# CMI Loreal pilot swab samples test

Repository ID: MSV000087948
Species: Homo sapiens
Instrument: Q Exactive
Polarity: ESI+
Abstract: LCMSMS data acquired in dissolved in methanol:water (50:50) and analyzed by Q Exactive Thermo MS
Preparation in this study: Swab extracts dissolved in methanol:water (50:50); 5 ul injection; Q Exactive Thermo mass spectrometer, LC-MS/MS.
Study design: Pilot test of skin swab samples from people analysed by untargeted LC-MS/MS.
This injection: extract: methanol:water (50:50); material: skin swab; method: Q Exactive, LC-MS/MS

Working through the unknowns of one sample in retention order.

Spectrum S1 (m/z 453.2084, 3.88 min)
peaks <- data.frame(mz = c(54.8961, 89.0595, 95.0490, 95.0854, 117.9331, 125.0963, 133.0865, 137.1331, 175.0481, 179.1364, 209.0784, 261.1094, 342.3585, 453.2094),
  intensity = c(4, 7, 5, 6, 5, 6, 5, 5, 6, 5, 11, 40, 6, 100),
  annotation = c(NA, "C4H9O2+", "C6H7O+", "C7H11+", NA, "C8H13O+", "C6H13O3+", "C10H17+", NA, NA, "C9H14NaO4+", "C13H18NaO4+", NA, "C21H34NaO9+ (precursor)"))
Likely formula C21H34O9 ([M+Na]+, ion C21H34NaO9+). This scan alone may not settle the call.

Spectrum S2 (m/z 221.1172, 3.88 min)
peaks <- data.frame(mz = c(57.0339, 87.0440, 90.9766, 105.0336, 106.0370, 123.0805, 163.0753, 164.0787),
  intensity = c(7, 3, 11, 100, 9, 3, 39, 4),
  annotation = c("C3H5O+", NA, NA, "C7H5O+", NA, NA, "C10H11O2+ (C3H6O lost)", NA))
Likely formula C13H16O3 ([M+H]+, ion C13H17O3+).

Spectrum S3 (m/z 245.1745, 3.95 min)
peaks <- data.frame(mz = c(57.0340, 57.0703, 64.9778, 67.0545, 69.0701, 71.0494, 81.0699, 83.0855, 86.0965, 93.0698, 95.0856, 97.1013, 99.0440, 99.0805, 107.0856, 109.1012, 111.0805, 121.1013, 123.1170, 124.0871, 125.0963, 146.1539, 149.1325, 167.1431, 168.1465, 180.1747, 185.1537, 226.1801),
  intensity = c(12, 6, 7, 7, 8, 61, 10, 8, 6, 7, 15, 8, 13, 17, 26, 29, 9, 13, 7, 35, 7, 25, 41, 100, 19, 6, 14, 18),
  annotation = c("C3H5O+", "C4H9+", NA, "C5H7+", "C5H9+", "C4H7O+", "C6H9+", "C6H11+", NA, "C7H9+", "C7H11+", "C7H13+", "C5H7O2+", "C6H11O+", "C8H11+", "C8H13+", "C7H11O+", "C9H13+", "C9H15+", NA, "C8H13O+", NA, "C11H17+ (C2H8O4 lost)", "C11H19O+ (C2H6O3 lost)", NA, NA, "C11H21O2+ (C2H4O2 lost)", NA))
Likely formula C13H24O4 ([M+H]+, ion C13H25O4+).

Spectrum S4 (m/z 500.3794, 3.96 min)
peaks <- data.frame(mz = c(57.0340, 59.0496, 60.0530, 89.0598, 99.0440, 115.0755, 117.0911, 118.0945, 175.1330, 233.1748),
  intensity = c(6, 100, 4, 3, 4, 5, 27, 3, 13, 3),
  annotation = c("C3H5O+", "C3H7O+", NA, NA, NA, "C6H11O2+", "C6H13O2+", NA, "C9H19O3+", NA))
[M+NH4]+ of C24H50O9, probably PPG (8), CC(O)COC(C)COC(C)COC(C)COC(C)COC(C)COC(C)COC(C)CO. Likely class: Organooxygen compounds.
Candidates for C24H50O9 [M+NH4]+, with the chance of each: PPG (8), CC(O)COC(C)COC(C)COC(C)COC(C)COC(C)COC(C)COC(C)CO, p=0.72; CC(O)COC(C)COC(C)COC(C)COCC(C)OCC(C)OCC(C)OCC(C)O, p=0.06; none of these, p=0.22

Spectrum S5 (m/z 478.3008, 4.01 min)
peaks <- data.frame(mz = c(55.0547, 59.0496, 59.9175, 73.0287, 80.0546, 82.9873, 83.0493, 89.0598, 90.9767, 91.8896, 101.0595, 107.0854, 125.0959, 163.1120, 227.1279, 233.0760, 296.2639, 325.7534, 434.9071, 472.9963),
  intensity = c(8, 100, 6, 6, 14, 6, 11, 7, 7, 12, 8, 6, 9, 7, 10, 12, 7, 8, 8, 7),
  annotation = c("C4H7+", "C3H7O+", NA, "C3H5O2+", NA, NA, "C5H7O+", "C4H9O2+", NA, NA, "C5H9O2+", "C8H11+", "C8H13O+", "C11H15O+", "C12H19O4+", NA, NA, NA, NA, NA))
Best ion formula, uncertain: C23H44NO9+.

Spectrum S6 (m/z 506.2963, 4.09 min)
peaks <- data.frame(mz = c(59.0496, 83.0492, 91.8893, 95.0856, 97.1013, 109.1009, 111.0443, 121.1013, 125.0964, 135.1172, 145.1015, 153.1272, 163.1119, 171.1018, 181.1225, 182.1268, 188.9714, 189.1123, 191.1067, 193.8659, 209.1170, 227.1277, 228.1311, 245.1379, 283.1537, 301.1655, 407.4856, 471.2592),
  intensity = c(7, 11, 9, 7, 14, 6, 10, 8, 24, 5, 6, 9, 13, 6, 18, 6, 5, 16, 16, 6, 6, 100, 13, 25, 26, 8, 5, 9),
  annotation = c("C3H7O+", "C5H7O+", NA, "C7H11+", "C7H13+", "C8H13+", "C6H7O2+", "C9H13+", "C8H13O+", "C10H15+", "C11H13+", "C10H17O+", "C11H15O+", "C9H15O3+", "C11H17O2+", NA, NA, "C9H17O4+", "C12H15O2+", NA, "C12H17O3+", "C12H19O4+", NA, "C12H21O5+", "C15H23O5+", "C15H25O6+", NA, "C24H39O9+ (H2O + NH3 lost)"))
Likely formula C24H40O10 ([M+NH4]+, ion C24H44NO10+).

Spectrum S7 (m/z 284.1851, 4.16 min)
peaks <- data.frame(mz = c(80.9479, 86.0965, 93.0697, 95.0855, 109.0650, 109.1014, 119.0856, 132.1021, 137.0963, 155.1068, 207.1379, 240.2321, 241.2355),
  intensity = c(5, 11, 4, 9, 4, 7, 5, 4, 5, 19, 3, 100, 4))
Best ion formula, uncertain: C15H26NO4+. Another ion of the same compound would help confirm this. Much of the strong signal is not assigned to this ion.

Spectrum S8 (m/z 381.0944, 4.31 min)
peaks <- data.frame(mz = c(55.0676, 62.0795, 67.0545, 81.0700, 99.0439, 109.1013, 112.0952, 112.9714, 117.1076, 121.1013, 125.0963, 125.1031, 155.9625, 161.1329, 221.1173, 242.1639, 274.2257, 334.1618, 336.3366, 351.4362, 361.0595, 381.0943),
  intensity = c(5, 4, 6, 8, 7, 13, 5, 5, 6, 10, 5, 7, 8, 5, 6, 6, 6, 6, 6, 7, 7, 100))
Best ion formula, uncertain: C19H18NaO7+.
